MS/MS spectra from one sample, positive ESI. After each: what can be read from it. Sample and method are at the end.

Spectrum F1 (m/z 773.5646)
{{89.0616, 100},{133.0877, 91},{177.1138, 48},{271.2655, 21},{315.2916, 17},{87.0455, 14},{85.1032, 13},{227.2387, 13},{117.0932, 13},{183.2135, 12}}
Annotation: Tentative composition C39H81O14+. This scan alone may not settle the call. Confidence 0.67. RT 5.4 min.
Peak formulas, by exact mass: m/z 87.0455 C4H7O2+; m/z 133.0877 C6H13O3+; m/z 177.1138 C8H17O4+; m/z 227.2387 C15H31O+; m/z 271.2655 C17H35O2+; m/z 315.2916 C19H39O3+
Chance of each structure for C39H80O14 [M+H]+: 0.24 CCCCCCCCCCCCCOCCOCCOCCOCCOCCOCCOCCOCCOCCOCCOCCOCCOCCO; 0.76 something else

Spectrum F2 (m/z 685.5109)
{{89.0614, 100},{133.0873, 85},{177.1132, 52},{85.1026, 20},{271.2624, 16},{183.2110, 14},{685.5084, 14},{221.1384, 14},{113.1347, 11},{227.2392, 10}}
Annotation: [M+H]+ of C35H72O12; a weak lead is CCCCCCCCCCCCCOCCOCCOCCOCCOCCOCCOCCOCCOCCOCCOCCO or something close to it. Likely class: Organooxygen compounds. Confidence 0.51. RT 5.4 min.
Peak formulas, by exact mass: m/z 85.1026 C6H13+; m/z 89.0614 C4H9O2+; m/z 133.0873 C6H13O3+; m/z 177.1132 C8H17O4+; m/z 183.2110 C13H27+; m/z 227.2392 C15H31O+; m/z 685.5084 C35H73O12+ precursor
Chance of each structure for C35H72O12 [M+H]+: 0.37 CCCCCCCCCCCCCOCCOCCOCCOCCOCCOCCOCCOCCOCCOCCOCCO; 0.04 CC(C)CCCCCCCCCCOCCOCCOCCOCCOCCOCCOCCOCCOCCOCCOCCO; 0.59 something else

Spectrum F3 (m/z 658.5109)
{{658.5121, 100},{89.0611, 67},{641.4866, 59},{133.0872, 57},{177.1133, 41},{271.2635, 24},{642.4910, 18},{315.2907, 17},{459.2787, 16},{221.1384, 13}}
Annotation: [M+NH4]+ of C33H68O11; a weak lead is C13-Alcohol-10-ethoxylate, CCCCCCCCCCCCCOCCOCCOCCOCCOCCOCCOCCOCCOCCOCCO or something close to it. Likely class: Organooxygen compounds. Confidence 0.52. RT 5.5 min.
Peak formulas, by exact mass: m/z 89.0611 C4H9O2+; m/z 133.0872 C6H13O3+; m/z 177.1133 C8H17O4+; m/z 315.2907 C19H39O3+; m/z 641.4866 C33H69O11+; m/z 658.5121 C33H72NO11+ precursor
Chance of each structure for C33H68O11 [M+NH4]+: 0.40 C13-Alcohol-10-ethoxylate, CCCCCCCCCCCCCOCCOCCOCCOCCOCCOCCOCCOCCOCCOCCO; 0.07 CC(C)CCCCCCCCCCOCCOCCOCCOCCOCCOCCOCCOCCOCCOCCO; 0.53 something else

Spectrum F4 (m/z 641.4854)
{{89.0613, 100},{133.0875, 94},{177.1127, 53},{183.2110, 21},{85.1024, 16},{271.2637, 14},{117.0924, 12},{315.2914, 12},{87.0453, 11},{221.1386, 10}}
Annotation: [M+H]+ of C33H68O11; a weak lead is C13-Alcohol-10-ethoxylate, CCCCCCCCCCCCCOCCOCCOCCOCCOCCOCCOCCOCCOCCOCCO or something close to it. Likely class: Organooxygen compounds. Confidence 0.51. RT 5.5 min.
Peak formulas, by exact mass: m/z 85.1024 C6H13+; m/z 87.0453 C4H7O2+; m/z 89.0613 C4H9O2+; m/z 117.0924 C6H13O2+; m/z 133.0875 C6H13O3+; m/z 177.1127 C8H17O4+; m/z 183.2110 C13H27+; m/z 271.2637 C17H35O2+; m/z 315.2914 C19H39O3+
Chance of each structure for C33H68O11 [M+H]+: 0.34 C13-Alcohol-10-ethoxylate, CCCCCCCCCCCCCOCCOCCOCCOCCOCCOCCOCCOCCOCCOCCO; 0.03 CC(C)CCCCCCCCCCOCCOCCOCCOCCOCCOCCOCCOCCOCCOCCO; 0.63 something else

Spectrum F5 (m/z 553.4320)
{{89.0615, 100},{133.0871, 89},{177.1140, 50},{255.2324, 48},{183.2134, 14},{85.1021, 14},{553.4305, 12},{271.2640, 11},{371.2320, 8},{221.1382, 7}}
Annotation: C29H61O9+; most likely C29H60O9 as [M+H]+. No structure assigned. Likely class: Organooxygen compounds. Confidence 0.86. RT 5.5 min.
Peak formulas, by exact mass: m/z 85.1021 C6H13+; m/z 89.0615 C4H9O2+; m/z 133.0871 C6H13O3+; m/z 177.1140 C8H17O4+; m/z 183.2134 C13H27+; m/z 255.2324 C16H31O2+; m/z 271.2640 C17H35O2+; m/z 371.2320 C16H35O9+; m/z 553.4305 C29H61O9+ precursor
Chance of each structure for C29H60O9 [M+H]+: 0.28 CCCCCCCCCCCCCOCCOCCOCCOCCOCCOCCOCCOCCO; 0.72 something else

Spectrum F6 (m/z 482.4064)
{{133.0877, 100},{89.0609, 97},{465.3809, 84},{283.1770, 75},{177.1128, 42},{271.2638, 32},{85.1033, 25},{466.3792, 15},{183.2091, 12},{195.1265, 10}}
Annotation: C25H56NO7+; most likely C25H52O7 as [M+NH4]+. No structure assigned. Likely class: Organooxygen compounds. Confidence 0.88. RT 5.6 min.
Peak formulas, by exact mass: m/z 283.1770 C12H27O7+; m/z 465.3809 C25H53O7+; m/z 466.3792 C24H52NO7+
Chance of each structure for C25H52O7 [M+NH4]+: 0.33 CCCCCCCCCCCCCOCCOCCOCCOCCOCCOCCO; 0.15 CC(C)CCCCCCCCCCOCCOCCOCCOCCOCCOCCO; 0.52 something else

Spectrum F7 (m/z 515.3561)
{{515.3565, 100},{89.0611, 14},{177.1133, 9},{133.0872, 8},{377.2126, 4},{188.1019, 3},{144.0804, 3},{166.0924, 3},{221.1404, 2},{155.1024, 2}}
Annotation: Small ions: 89.0611 C4H9O2+. RT 5.7 min.

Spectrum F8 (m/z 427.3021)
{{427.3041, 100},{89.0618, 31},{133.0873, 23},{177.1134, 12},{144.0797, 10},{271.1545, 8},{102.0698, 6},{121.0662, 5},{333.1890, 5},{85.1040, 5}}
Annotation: Tentative composition C22H44NaO6+. This scan alone may not settle the call. Confidence 0.73. RT 5.7 min.
Peak formulas, by exact mass: m/z 121.0662 C8H9O+; m/z 271.1545 C12H24NaO5+; m/z 427.3041 C22H44NaO6+ precursor
Chance of each structure for C22H44O6 [M+Na]+: 0.30 2-hexadecoxy-6-(hydroxymethyl)oxane-3,4,5-triol, CCCCCCCCCCCCCCCCOC1OC(CO)C(O)C(O)C1O; 0.04 2-[2-[2-(2-hydroxyethoxy)ethoxy]ethoxy]ethyl tetradecanoate, CCCCCCCCCCCCCC(=O)OCCOCCOCCOCCO; 0.66 something else

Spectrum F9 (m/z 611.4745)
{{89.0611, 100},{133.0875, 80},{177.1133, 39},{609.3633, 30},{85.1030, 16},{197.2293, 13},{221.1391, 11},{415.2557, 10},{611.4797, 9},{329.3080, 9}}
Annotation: [M+H]+ of C32H66O10; a weak lead is CCCCCCCCCCCCCCOCCOCCOCCOCCOCCOCCOCCOCCOCCO or something close to it. Likely class: Organooxygen compounds. Confidence 0.51. RT 5.8 min.
Peak formulas, by exact mass: m/z 89.0611 C4H9O2+; m/z 133.0875 C6H13O3+; m/z 177.1133 C8H17O4+; m/z 221.1391 C10H21O5+; m/z 329.3080 C20H41O3+; m/z 415.2557 C18H39O10+; m/z 611.4797 C32H67O10+ precursor
Chance of each structure for C32H66O10 [M+H]+: 0.40 CCCCCCCCCCCCCCOCCOCCOCCOCCOCCOCCOCCOCCOCCO; 0.60 something else

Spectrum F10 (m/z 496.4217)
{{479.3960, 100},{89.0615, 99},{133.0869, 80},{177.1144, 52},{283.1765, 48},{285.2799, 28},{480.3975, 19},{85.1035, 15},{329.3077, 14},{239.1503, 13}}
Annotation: [M+NH4]+ of C26H54O7; a weak lead is 3,6,9,12,15,18-Hexaoxadotriacontan-1-ol, CCCCCCCCCCCCCCOCCOCCOCCOCCOCCOCCO or something close to it. Likely class: Organooxygen compounds. Confidence 0.65. RT 6.0 min.
Peak formulas, by exact mass: m/z 239.1503 C10H23O6+; m/z 283.1765 C12H27O7+; m/z 479.3960 C26H55O7+
Chance of each structure for C26H54O7 [M+NH4]+: 0.65 3,6,9,12,15,18-Hexaoxadotriacontan-1-ol, CCCCCCCCCCCCCCOCCOCCOCCOCCOCCOCCO; 0.35 something else

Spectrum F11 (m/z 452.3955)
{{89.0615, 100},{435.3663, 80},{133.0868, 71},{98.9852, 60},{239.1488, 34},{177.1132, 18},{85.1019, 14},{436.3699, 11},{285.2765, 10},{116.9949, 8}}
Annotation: C24H54NO6+; most likely C24H50O6 as [M+NH4]+. No structure assigned. This scan alone may not settle the call. Confidence 0.70. RT 6.0 min.
Peak formulas, by exact mass: m/z 85.1019 C6H13+
Chance of each structure for C24H50O6 [M+NH4]+: 0.27 CCCCCCCCCCCCCCOCCOCCOCCOCCOCCO; 0.73 something else

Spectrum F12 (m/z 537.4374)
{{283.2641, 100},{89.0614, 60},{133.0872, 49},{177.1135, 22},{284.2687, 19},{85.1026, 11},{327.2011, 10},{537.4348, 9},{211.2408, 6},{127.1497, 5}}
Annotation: Ranked ion formulas (unconfirmed): C29H61O8+ (score 0.53, explains 71%). The first would be C29H60O8 as [M+H]+. Assuming C29H61O8+: assigned ions: 283.2641 C18H35O2+, 127.1497 C9H19+, 85.1026 C6H13+. RT 6.3 min.

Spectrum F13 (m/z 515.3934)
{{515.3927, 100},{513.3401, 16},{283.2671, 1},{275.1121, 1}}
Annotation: The ion is C27H56NaO7+. Another ion of the same compound would help confirm this. RT 6.3 min.

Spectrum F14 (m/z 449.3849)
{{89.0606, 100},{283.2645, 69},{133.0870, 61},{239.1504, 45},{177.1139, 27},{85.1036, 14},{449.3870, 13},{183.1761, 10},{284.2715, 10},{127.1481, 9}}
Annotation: [M+H]+ of C25H52O6; a weak lead is CCCCCCCCCCCCCCCOCCOCCOCCOCCOCCO or something close to it. Likely class: Organooxygen compounds. Confidence 0.52. RT 6.4 min.
Peak formulas, by exact mass: m/z 127.1481 C9H19+; m/z 183.1761 C12H23O+; m/z 239.1504 C10H23O6+; m/z 449.3870 C25H53O6+ precursor
Chance of each structure for C25H52O6 [M+H]+: 0.40 CCCCCCCCCCCCCCCOCCOCCOCCOCCOCCO; 0.60 something else

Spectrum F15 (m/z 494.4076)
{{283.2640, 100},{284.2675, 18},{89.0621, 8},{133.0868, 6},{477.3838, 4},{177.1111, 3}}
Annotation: The ion is C26H56NO7+. Much of the strong signal is not assigned to this ion. RT 6.4 min.

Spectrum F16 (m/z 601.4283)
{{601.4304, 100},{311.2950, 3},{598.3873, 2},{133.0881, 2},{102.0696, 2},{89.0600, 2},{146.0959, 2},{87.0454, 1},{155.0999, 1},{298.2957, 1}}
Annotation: Small ions: 89.0600 C4H9O2+, 87.0454 C4H7O2+. RT 6.5 min.

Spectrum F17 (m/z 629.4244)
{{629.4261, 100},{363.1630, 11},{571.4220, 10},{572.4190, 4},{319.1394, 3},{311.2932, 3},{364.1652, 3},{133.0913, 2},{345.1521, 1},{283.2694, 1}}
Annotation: [M+Na]+ of C32H62O10; a weak lead is CCCCCCCCCCCCCCCCCC(=O)OCCOCCOCCOCCOCCOCCOCC(=O)O or something close to it. This scan alone may not settle the call. Confidence 0.59. RT 6.9 min.
Peak formulas, by exact mass: m/z 363.1630 C14H28NaO9+; m/z 629.4261 C32H62NaO10+ precursor
Chance of each structure for C32H62O10 [M+Na]+: 0.59 CCCCCCCCCCCCCCCCCC(=O)OCCOCCOCCOCCOCCOCCOCC(=O)O; 0.04 polysorbate 60, CCCCCCCCCCCCCCCCCC(=O)OCCOCC(OCCO)C1OCC(OCCO)C1OCCO; 0.37 something else

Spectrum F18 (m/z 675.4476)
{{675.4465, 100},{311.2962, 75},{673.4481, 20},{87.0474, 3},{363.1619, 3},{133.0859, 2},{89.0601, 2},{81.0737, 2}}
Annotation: Tentative composition C34H68KO10+. Another ion of the same compound would help confirm this. Confidence 0.63. RT 6.9 min.
Peak formulas, by exact mass: m/z 311.2962 C20H39O2+; m/z 675.4465 C34H68KO10+ precursor

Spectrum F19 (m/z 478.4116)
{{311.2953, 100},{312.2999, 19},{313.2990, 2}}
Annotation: The ion is C26H56NO6+. Much of the strong signal is not assigned to this ion. RT 7.1 min.

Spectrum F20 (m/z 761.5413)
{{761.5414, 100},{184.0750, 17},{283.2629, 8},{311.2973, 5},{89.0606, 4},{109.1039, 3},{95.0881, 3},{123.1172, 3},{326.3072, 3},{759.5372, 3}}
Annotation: Small ions: 123.1172 C9H15+, 89.0606 C4H9O2+. RT 7.2 min.

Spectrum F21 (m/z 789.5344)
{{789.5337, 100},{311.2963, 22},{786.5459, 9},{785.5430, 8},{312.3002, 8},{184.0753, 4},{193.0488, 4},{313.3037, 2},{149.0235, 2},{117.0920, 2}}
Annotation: No annotation. RT 7.2 min.

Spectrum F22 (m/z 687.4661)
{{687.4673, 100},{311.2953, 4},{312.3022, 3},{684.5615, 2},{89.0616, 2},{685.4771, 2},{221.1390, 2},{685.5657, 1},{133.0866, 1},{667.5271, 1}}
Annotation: Unknown. RT 7.3 min.

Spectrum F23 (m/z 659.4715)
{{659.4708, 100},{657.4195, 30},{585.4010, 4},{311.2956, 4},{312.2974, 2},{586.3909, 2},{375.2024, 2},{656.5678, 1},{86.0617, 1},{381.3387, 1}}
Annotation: Tentative composition C34H68NaO10+. This scan alone may not settle the call. RT 7.3 min.

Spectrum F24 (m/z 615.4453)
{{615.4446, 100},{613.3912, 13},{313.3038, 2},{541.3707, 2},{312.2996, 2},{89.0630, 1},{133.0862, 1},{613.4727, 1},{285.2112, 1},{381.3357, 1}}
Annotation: Not annotated. RT 7.4 min.

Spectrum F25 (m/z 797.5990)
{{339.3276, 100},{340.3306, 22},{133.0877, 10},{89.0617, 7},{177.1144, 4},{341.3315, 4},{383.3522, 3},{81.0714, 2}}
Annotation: Tentative composition C42H85O13+. Another ion of the same compound would help confirm this. Confidence 0.56. RT 7.4 min.
Peak formulas, by exact mass: m/z 133.0877 C6H13O3+; m/z 177.1144 C8H17O4+; m/z 339.3276 C22H43O2+

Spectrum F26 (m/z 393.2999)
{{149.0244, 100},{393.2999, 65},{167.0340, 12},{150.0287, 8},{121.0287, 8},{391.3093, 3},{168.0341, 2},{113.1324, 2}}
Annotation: C22H42NaO4+; most likely C22H42O4 as [M+Na]+. No structure assigned. RT 7.5 min.

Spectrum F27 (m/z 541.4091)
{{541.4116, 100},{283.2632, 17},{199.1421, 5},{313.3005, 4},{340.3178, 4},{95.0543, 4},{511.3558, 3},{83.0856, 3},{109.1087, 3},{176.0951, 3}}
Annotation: Small ions: 83.0856 C6H11+. RT 7.6 min.

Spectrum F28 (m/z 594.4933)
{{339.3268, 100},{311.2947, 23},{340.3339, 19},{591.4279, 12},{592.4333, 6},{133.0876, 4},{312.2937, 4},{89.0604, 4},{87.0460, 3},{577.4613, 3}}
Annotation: C32H68NO8+; most likely C32H64O8 as [M+NH4]+. No structure assigned. Much of the strong signal is not assigned to this ion. RT 7.7 min.

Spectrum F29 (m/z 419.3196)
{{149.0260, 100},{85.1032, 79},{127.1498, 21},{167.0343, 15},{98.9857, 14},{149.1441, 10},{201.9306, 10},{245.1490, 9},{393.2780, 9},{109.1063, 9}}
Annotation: Small ions: 127.1498 C9H19+. RT 8.0 min.

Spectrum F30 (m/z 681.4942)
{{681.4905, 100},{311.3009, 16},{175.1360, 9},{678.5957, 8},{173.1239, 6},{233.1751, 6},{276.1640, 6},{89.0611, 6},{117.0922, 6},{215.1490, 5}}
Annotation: Small ions: 89.0611 C4H9O2+. RT 8.0 min.

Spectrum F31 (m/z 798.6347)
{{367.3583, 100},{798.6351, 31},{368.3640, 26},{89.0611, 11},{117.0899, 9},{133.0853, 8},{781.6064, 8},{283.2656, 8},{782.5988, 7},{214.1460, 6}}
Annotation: C42H88NO12+; most likely C42H84O12 as [M+NH4]+. No structure assigned. Likely class: Fatty Acyls. Confidence 0.90. RT 8.0 min.
Peak formulas, by exact mass: m/z 214.1460 C11H20NO3+; m/z 283.2656 C18H35O2+; m/z 367.3583 C24H47O2+; m/z 781.6064 C42H85O12+; m/z 798.6351 C42H88NO12+ precursor
Chance of each structure for C42H84O12 [M+NH4]+: 0.20 CCCCCCCCCCCCCCCCCCCCCC(=O)OCCOCCOCCOCCOCCOCCOCCOCCOCCOCCO (in silico); 0.80 something else

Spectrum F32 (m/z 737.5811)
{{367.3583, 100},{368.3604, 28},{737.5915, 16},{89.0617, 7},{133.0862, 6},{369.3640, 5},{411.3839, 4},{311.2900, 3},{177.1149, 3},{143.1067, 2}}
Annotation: Tentative composition C40H81O11+. Another ion of the same compound would help confirm this. Confidence 0.56. RT 8.1 min.
Peak formulas, by exact mass: m/z 367.3583 C24H47O2+; m/z 737.5915 C40H81O11+ precursor

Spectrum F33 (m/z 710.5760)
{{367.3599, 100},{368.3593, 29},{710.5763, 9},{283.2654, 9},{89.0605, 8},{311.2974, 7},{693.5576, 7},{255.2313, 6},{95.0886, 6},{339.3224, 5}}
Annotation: [M+NH4]+ of C38H76O10; a weak lead is CCCCCCCCCCCCCCCCCCCCCC(=O)OCCOCCOCCOCCOCCOCCOCCOCCO or something close to it. This scan alone may not settle the call. Confidence 0.60. RT 8.2 min.
Peak formulas, by exact mass: m/z 283.2654 C18H35O2+; m/z 311.2974 C20H39O2+; m/z 367.3599 C24H47O2+; m/z 693.5576 C38H77O10+; m/z 710.5763 C38H80NO10+ precursor
Chance of each structure for C38H76O10 [M+NH4]+: 0.60 CCCCCCCCCCCCCCCCCCCCCC(=O)OCCOCCOCCOCCOCCOCCOCCOCCO; 0.40 something else

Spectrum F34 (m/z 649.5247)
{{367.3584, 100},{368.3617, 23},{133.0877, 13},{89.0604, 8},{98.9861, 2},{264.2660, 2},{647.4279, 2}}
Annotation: Small ions: 133.0877 C6H13O3+, 89.0604 C4H9O2+. RT 8.2 min.

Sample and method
Sample origin: Homo sapiens
Mass spectrometer: maXis
Method: RP C18 LC-MS/MS positive, maXis qTOF
Extract: 90% ethanol
Material: feces (swab extract)
Data set: AMG 500 antibiotics 09222016
Keywords: Fecal, American Gut, antibiotic
Repository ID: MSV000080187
